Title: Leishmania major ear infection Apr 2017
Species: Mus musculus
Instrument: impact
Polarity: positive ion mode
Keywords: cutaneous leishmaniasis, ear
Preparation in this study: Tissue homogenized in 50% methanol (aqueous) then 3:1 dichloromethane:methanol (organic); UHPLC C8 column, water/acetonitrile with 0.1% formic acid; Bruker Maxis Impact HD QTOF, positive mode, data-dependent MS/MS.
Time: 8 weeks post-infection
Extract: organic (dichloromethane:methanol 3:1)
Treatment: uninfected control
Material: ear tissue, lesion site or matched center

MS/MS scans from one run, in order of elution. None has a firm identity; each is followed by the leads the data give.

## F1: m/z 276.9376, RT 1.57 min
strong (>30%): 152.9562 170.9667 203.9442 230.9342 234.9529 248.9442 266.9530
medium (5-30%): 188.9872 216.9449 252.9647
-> Reads as inorganic or metal-containing ion. This scan alone may not settle the call. (p = 0.77)

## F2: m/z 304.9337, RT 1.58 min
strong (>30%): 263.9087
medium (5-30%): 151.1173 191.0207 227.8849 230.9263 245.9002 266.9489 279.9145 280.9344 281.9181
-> Reads as inorganic or metal-containing ion. This scan alone may not settle the call. (p = 0.78)

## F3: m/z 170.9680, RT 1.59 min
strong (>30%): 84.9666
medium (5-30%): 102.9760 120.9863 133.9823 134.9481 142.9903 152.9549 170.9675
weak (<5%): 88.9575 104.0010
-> Reads as inorganic or metal-containing ion. (p = 0.80)

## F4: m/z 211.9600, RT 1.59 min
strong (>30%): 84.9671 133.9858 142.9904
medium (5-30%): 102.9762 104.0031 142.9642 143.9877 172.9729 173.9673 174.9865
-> Reads as inorganic or metal-containing ion. (p = 0.80)

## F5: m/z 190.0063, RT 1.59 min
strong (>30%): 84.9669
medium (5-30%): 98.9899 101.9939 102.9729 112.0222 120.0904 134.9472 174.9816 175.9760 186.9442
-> Reads as inorganic or metal-containing ion. This scan alone may not settle the call. (p = 0.78)

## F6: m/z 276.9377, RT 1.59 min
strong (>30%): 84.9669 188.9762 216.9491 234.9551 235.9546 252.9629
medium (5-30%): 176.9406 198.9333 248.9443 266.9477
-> Reads as inorganic or metal-containing ion. This scan alone may not settle the call. (p = 0.77)

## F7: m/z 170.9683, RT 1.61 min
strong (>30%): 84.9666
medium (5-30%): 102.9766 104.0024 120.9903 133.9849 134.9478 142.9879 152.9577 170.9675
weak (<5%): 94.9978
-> Reads as inorganic or metal-containing ion. (p = 0.80)

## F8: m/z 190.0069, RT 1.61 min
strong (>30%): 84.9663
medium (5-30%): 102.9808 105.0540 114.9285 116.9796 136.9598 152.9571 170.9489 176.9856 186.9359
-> Reads as inorganic or metal-containing ion. This scan alone may not settle the call. (p = 0.77)

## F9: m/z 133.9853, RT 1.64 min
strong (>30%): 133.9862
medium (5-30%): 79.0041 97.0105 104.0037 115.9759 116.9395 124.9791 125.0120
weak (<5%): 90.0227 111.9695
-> Reads as inorganic or metal-containing ion. This scan alone may not settle the call. (p = 0.74)

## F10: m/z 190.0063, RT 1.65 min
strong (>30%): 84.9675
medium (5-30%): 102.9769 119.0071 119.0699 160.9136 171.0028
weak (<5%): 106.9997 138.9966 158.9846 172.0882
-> Reads as inorganic or metal-containing ion. This scan alone may not settle the call. (p = 0.78)

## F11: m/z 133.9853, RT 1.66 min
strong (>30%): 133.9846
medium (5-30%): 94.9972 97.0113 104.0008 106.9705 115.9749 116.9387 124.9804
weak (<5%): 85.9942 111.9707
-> Reads as inorganic or metal-containing ion. This scan alone may not settle the call. (p = 0.73)

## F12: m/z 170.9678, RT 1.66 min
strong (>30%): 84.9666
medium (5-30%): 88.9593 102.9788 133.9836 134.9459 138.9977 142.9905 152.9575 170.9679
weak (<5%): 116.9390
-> Reads as inorganic or metal-containing ion. (p = 0.80)

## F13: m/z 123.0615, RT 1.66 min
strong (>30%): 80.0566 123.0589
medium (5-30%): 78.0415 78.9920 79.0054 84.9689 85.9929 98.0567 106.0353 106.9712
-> Neutral losses: NH3 to 106.0353, HNCO to 80.0566, CH3NO to 78.0415.

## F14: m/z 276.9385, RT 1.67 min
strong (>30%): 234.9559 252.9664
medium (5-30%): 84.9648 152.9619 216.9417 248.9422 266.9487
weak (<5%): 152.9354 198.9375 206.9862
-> Reads as inorganic or metal-containing ion. (p = 0.80)

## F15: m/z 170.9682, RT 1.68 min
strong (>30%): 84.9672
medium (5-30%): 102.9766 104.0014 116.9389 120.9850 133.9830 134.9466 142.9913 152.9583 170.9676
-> Reads as inorganic or metal-containing ion. (p = 0.80)

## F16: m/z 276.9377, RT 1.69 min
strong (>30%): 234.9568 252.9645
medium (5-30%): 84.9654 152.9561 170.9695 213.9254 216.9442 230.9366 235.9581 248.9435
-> Reads as inorganic or metal-containing ion. This scan alone may not settle the call. (p = 0.78)

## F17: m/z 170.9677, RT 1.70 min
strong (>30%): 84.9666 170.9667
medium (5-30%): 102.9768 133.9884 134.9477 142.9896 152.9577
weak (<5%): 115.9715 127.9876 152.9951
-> Reads as inorganic or metal-containing ion. (p = 0.80)

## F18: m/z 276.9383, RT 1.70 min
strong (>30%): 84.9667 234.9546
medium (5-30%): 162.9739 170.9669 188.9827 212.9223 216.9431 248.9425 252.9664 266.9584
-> Reads as inorganic or metal-containing ion. This scan alone may not settle the call. (p = 0.78)

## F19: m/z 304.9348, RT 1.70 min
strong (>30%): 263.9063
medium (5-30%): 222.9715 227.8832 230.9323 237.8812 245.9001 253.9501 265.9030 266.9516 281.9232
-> Reads as inorganic or metal-containing ion. This scan alone may not settle the call. (p = 0.77)

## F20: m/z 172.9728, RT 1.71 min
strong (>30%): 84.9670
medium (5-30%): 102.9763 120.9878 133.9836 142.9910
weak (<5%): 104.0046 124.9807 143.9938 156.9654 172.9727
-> Reads as inorganic or metal-containing ion. (p = 0.80)

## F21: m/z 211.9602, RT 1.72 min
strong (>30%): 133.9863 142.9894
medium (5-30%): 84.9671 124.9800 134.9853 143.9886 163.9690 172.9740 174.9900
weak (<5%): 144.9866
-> Reads as inorganic or metal-containing ion. (p = 0.80)

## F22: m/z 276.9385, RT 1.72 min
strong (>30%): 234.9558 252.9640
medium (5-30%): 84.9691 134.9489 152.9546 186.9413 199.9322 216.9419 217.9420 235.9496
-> Reads as inorganic or metal-containing ion. This scan alone may not settle the call. (p = 0.78)

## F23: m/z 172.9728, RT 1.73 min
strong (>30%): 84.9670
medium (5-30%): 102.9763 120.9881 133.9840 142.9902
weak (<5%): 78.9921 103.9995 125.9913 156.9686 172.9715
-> Reads as inorganic or metal-containing ion. (p = 0.80)

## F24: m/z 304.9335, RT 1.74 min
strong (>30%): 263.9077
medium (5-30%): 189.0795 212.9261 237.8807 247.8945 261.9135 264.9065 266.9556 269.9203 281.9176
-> Reads as inorganic or metal-containing ion. This scan alone may not settle the call. (p = 0.75)

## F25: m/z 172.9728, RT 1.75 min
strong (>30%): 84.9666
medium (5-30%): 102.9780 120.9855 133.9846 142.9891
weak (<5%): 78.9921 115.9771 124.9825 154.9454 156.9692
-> Reads as inorganic or metal-containing ion. (p = 0.80)

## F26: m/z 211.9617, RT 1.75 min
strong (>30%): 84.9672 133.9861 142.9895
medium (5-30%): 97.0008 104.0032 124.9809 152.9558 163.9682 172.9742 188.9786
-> Reads as inorganic or metal-containing ion. (p = 0.80)

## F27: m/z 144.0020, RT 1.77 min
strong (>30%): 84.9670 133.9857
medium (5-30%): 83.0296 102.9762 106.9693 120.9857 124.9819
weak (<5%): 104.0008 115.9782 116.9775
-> Reads as inorganic or metal-containing ion. (p = 0.80)

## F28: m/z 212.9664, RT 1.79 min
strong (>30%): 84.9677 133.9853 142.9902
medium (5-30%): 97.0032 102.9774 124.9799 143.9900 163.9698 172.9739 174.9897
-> Reads as inorganic or metal-containing ion. (p = 0.80)

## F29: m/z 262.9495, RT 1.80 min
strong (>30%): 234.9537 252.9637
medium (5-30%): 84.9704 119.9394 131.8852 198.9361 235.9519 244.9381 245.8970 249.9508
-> Ion formula probably C9H5Cl2O5+. This scan alone may not settle the call.

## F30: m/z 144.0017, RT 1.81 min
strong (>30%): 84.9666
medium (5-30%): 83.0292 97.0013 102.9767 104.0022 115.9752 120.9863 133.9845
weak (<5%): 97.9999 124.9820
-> Reads as inorganic or metal-containing ion. (p = 0.80)

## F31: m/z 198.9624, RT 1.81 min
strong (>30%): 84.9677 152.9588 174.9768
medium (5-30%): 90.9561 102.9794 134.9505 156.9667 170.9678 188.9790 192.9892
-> Reads as inorganic or metal-containing ion. This scan alone may not settle the call. (p = 0.78)

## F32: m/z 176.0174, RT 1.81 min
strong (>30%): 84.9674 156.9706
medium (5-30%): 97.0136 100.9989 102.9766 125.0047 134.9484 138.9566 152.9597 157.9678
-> No confident match or formula.

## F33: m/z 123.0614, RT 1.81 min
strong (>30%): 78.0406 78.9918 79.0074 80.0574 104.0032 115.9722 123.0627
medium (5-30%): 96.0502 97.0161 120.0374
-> Neutral losses: HCN to 96.0502, CH3NO to 78.0406.

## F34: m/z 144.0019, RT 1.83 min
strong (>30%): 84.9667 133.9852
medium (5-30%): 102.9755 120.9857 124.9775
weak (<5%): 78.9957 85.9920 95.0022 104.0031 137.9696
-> Reads as inorganic or metal-containing ion. (p = 0.80)
